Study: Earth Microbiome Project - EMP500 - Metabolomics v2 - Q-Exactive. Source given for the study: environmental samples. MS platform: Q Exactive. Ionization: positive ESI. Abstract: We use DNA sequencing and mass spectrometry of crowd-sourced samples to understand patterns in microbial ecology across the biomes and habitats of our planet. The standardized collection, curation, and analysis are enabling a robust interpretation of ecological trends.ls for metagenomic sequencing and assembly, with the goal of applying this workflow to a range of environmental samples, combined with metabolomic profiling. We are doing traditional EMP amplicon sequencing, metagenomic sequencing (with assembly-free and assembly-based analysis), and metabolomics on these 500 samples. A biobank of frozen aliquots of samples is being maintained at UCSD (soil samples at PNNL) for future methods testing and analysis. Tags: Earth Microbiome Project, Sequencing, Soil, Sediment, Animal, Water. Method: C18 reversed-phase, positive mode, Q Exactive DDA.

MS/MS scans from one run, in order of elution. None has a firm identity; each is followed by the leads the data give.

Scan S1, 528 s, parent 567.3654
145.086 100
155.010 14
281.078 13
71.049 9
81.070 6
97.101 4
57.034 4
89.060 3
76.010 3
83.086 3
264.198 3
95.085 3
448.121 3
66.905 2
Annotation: Ion formula probably C28H56O9P+.
Peak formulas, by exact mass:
m/z 281.078 C10H18O7P+
m/z 155.010 C3H8O5P+
m/z 145.086 C7H13O3+
m/z 81.070 C6H9+
m/z 71.049 C4H7O+

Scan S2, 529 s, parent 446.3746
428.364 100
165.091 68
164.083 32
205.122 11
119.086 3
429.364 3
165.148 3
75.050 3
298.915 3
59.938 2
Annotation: Tentative formulas, best first: C27H48N3O2+, score 0.19. Mass differences fit H2O to 428.364.

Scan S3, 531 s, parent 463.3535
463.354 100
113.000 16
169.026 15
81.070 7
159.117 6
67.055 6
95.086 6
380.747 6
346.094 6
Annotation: Likely formula C30H48O2 ([M+Na]+, ion C30H48NaO2+). A better scan would help confirm this. (p = 0.85).
Peak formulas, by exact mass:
m/z 463.354 C30H48NaO2+ (precursor)
m/z 169.026 C9H6NaO2+
m/z 159.117 C12H15+
m/z 95.086 C7H11+
m/z 81.070 C6H9+
m/z 67.055 C5H7+

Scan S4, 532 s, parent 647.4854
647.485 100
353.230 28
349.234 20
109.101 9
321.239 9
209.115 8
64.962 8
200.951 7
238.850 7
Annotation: Ion formula probably C37H68NaO7+. Another ion of the same compound would help confirm this. (p = 0.63).
Peak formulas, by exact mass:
m/z 647.485 C37H68NaO7+ (precursor)
m/z 353.230 C18H34NaO5+
m/z 349.234 C19H34NaO4+
m/z 321.239 C18H34NaO3+
m/z 209.115 C10H18NaO3+
m/z 109.101 C8H13+

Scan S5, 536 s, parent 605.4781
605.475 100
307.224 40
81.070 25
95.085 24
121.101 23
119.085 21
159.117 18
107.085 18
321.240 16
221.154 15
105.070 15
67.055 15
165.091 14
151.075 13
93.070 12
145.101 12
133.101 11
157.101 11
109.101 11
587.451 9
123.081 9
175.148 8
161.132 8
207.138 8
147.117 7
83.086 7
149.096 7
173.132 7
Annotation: Ion formula probably C37H65O6+. A better scan would help confirm this. (p = 0.78).
Possible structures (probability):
CCCCCCCCCCCCC(O)C1CCC(C2CCC(CC=CCCCCCCC(O)CC3=CC(C)OC3=O)O2)O1 as [M+H]+ 0.05
gigantetronenin, CCCCCCCCCCCCC=CCCC(O)C(O)CCC(O)C1CCC(CCCCCC(O)CC2=CC(C)OC2=O)O1 as [M+H-H2O]+ 0.04
CCCCCCCCCCC(O)C1CCC(C2CCC(C(O)CCCCCCCCCC=CCC3=CC(C)OC3=O)O2)O1 as [M+H]+ 0.04
Chamuvarinin, CCCCCCC1CCCC(C2CCC(C3CCC(C(O)CCCCCCCCCCCCC4=CC(C)OC4=O)O3)O2)O1 as [M+H]+ 0.03
none of these 0.84
Peak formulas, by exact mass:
m/z 605.475 C37H65O6+ (precursor)
m/z 221.154 C14H21O2+
m/z 207.138 C13H19O2+
m/z 175.148 C13H19+
m/z 173.132 C13H17+
m/z 165.091 C10H13O2+
m/z 161.132 C12H17+
m/z 159.117 C12H15+
m/z 157.101 C12H13+
m/z 151.075 C9H11O2+
m/z 149.096 C10H13O+
m/z 145.101 C11H13+
m/z 123.081 C8H11O+
m/z 119.085 C9H11+
m/z 109.101 C8H13+
m/z 107.085 C8H11+
m/z 105.070 C8H9+
m/z 95.085 C7H11+
m/z 93.070 C7H9+
m/z 83.086 C6H11+
m/z 81.070 C6H9+
m/z 67.055 C5H7+

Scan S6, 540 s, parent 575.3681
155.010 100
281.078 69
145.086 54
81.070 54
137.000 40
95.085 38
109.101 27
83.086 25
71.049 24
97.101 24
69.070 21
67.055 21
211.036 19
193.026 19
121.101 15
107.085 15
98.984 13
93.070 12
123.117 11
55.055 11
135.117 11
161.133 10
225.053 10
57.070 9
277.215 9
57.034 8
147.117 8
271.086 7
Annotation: By mass alone: 161.133 C12H17+, 145.086 C7H13O3+, 123.117 C9H15+, 109.101 C8H13+, 107.085 C8H11+, 97.101 C7H13+, 95.085 C7H11+, 93.070 C7H9+, 83.086 C6H11+, 81.070 C6H9+, 71.049 C4H7O+, 69.070 C5H9+, 67.055 C5H7+, 57.070 C4H9+, 55.055 C4H7+.

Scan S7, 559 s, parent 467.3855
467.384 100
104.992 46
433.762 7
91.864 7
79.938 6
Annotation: Ion formula probably C30H52NaO2+.

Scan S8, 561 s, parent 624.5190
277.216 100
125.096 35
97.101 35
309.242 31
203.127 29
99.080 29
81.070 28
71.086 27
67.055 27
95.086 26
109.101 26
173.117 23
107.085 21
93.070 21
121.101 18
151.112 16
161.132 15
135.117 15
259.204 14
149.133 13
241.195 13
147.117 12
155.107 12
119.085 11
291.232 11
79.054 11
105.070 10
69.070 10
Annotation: Likely formula C37H66O6 ([M+NH4]+, ion C37H70NO6+). (p = 0.72).
Peak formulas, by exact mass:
m/z 309.242 C19H33O3+
m/z 291.232 C19H31O2+
m/z 277.216 C18H29O2+
m/z 241.195 C18H25+
m/z 203.127 C10H19O4+
m/z 173.117 C9H17O3+
m/z 161.132 C12H17+
m/z 155.107 C9H15O2+
m/z 151.112 C10H15O+
m/z 149.133 C11H17+
m/z 125.096 C8H13O+
m/z 119.085 C9H11+
m/z 109.101 C8H13+
m/z 107.085 C8H11+
m/z 105.070 C8H9+
m/z 99.080 C6H11O+
m/z 97.101 C7H13+
m/z 95.086 C7H11+
m/z 93.070 C7H9+
m/z 81.070 C6H9+
m/z 79.054 C6H7+
m/z 71.086 C5H11+
m/z 69.070 C5H9+
m/z 67.055 C5H7+

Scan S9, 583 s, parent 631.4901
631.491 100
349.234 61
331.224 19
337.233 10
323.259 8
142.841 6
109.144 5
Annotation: Ion formula probably C37H68NaO6+.
Peak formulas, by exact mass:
m/z 631.491 C37H68NaO6+ (precursor)
m/z 349.234 C19H34NaO4+
m/z 331.224 C19H32NaO3+
m/z 323.259 C20H35O3+

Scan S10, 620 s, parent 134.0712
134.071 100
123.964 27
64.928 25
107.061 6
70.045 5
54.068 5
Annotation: Ion formula probably C7H8N3+.

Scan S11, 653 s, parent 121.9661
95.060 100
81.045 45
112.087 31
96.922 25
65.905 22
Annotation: Not annotated.

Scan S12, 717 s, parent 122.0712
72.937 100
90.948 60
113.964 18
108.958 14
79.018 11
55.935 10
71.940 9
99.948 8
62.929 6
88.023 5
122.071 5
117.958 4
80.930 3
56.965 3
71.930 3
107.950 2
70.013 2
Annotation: Ion formula probably C6H8N3+. The call may need more than this one scan. Much of the strong signal is not assigned to this ion.

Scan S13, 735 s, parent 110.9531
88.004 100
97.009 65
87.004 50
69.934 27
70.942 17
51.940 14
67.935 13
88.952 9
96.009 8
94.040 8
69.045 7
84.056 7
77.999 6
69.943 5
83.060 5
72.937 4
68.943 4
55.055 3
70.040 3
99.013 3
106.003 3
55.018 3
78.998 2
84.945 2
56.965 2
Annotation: Unknown.

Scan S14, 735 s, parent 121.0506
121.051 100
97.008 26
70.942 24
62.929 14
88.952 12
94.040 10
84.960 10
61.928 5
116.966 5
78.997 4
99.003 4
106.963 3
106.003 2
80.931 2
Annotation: Ion formula probably C5H5N4+.

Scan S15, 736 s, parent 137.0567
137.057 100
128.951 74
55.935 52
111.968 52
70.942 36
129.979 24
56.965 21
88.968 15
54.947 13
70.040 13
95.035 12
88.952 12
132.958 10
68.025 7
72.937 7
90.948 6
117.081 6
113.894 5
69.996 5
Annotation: By mass alone: 95.035 C3H3N4+, 70.040 C2H4N3+, 68.025 C2H2N3+.
